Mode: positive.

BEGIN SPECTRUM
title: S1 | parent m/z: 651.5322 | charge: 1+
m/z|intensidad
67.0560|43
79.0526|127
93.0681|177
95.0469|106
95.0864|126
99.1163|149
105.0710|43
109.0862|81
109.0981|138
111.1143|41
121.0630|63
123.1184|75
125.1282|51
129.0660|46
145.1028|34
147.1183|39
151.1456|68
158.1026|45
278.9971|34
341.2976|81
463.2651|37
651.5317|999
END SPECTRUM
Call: Fragments with one fitting formula: 99.1163 C7H15+, 95.0864 C7H11+. No confident formula. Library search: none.

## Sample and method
Source: Homo sapiens
Mass spectrometer: 6545 Q-TOF LC/MS
Title: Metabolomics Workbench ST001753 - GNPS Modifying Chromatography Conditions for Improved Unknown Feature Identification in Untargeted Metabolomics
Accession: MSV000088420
